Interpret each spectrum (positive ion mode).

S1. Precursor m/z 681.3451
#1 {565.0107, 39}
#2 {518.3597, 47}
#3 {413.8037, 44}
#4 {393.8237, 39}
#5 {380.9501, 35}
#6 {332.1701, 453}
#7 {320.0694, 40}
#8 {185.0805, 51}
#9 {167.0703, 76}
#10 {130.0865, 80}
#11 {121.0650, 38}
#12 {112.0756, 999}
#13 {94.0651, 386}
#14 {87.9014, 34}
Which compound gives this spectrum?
Fragments with one fitting formula: 130.0865 C6H12NO2+, 112.0756 C6H10NO+, 94.0651 C6H8N+. RT = 2.6 min

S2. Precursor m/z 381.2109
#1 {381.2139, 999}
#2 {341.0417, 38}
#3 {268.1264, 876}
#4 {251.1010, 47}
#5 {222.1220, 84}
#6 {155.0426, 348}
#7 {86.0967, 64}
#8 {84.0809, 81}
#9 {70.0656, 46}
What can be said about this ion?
Fragments with one fitting formula: 86.0967 C5H12N+, 84.0809 C5H10N+, 70.0656 C4H8N+. RT = 2.6 min

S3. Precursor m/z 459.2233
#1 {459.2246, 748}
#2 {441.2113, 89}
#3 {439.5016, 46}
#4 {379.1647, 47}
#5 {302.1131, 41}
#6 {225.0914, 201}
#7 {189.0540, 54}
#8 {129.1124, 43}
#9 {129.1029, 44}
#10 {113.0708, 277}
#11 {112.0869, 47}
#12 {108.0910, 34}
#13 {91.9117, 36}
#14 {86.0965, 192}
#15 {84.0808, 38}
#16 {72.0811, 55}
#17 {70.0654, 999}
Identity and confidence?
Formula candidates: C23H31N4O6+ 0.73. The first would be C23H30N4O6 as [M+H]+. Assuming C23H31N4O6+: fragments: 441.2113 C23H29N4O5+, 379.1647 C22H23N2O4+, 302.1131 C15H16N3O4+, 225.0914 C15H13O2+, 189.0540 C11H9O3+, 129.1029 C6H13N2O+, 113.0708 C5H9N2O+, 112.0869 C5H10N3+, 86.0965 C5H12N+, 72.0811 C4H10N+, 70.0654 C4H8N+. RT = 2.6 min

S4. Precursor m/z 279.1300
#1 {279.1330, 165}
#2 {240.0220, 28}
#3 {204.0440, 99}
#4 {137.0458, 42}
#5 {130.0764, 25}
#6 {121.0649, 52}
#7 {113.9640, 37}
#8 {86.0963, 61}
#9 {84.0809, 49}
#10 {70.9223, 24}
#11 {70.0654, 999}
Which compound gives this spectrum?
Formula candidates: C9H19N4O6+ 0.30. Fragments with one fitting formula: 121.0649 C8H9O+, 86.0963 C5H12N+, 70.0654 C4H8N+. Possible markers: 70.0654 (proline immonium). RT = 2.7 min

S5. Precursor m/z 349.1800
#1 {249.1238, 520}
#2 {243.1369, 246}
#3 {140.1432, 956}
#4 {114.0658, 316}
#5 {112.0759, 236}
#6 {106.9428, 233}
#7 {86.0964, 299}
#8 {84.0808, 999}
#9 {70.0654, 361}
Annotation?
Fragments with one fitting formula: 140.1432 C9H18N+, 114.0658 C4H8N3O+, 112.0759 C6H10NO+, 86.0964 C5H12N+, 84.0808 C5H10N+, 70.0654 C4H8N+. Possible markers: 86.0964 (leucine or isoleucine immonium), 84.0808 (lysine or pipecolate immonium), 70.0654 (proline immonium). RT = 2.7 min

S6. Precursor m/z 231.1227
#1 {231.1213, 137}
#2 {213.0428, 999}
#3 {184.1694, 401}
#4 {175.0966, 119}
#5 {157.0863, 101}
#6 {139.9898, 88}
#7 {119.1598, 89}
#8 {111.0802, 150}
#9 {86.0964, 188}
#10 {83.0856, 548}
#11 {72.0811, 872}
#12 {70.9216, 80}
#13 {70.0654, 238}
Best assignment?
Fragments with one fitting formula: 157.0863 C8H13O3+, 86.0964 C5H12N+, 83.0856 C6H11+, 72.0811 C4H10N+, 70.0654 C4H8N+. Possible markers: 86.0964 (leucine or isoleucine immonium), 70.0654 (proline immonium). RT = 2.7 min

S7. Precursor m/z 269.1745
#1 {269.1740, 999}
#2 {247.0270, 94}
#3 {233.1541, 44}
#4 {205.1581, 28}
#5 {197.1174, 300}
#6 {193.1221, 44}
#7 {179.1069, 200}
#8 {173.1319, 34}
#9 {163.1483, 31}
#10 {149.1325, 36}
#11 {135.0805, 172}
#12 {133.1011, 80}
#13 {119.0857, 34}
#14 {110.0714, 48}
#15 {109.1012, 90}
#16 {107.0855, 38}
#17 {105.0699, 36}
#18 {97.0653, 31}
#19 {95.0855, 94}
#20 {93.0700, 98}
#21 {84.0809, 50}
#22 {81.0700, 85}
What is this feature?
Mass differences fit 2 H2O to 233.1541. Fragments with one fitting formula: 163.1483 C12H19+, 149.1325 C11H17+, 135.0805 C9H11O+, 133.1011 C10H13+, 119.0857 C9H11+, 110.0714 C5H8N3+, 109.1012 C8H13+, 107.0855 C8H11+, 105.0699 C8H9+, 97.0653 C6H9O+, 95.0855 C7H11+, 93.0700 C7H9+, 84.0809 C5H10N+, 81.0700 C6H9+. Possible markers: 110.0714 (histidine immonium), 84.0809 (lysine or pipecolate immonium). RT = 2.7 min

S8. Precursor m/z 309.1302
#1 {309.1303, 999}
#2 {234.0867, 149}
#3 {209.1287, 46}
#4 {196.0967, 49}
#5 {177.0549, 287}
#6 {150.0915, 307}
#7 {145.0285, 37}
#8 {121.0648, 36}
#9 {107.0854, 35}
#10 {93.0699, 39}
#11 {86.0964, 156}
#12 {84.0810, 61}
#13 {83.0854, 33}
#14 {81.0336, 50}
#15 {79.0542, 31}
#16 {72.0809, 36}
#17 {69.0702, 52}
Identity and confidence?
Fragments with one fitting formula: 121.0648 C8H9O+, 107.0854 C8H11+, 93.0699 C7H9+, 86.0964 C5H12N+, 84.0810 C5H10N+, 83.0854 C6H11+, 81.0336 C5H5O+, 79.0542 C6H7+, 72.0809 C4H10N+, 69.0702 C5H9+. Possible markers: 86.0964 (leucine or isoleucine immonium), 84.0810 (lysine or pipecolate immonium). RT = 2.7 min

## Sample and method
Source: Mus musculus
MS platform: Q Exactive
Study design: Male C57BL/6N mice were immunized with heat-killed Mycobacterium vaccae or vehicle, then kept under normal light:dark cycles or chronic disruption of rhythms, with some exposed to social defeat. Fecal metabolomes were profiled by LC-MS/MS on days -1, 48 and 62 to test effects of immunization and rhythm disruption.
Setting: chronic disruption of rhythms
Material: feces
Time: day 48
Treatment: vehicle (borate-buffered saline)
Latitude and longitude as deposited: 40.10 N, 107.25 W
Social defeat: SD
Method: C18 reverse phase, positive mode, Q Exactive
Strain: C57BL/6N
Dataset: ONR Primary - Stool
Keywords: GNPS, stool, sleep, metabolomics
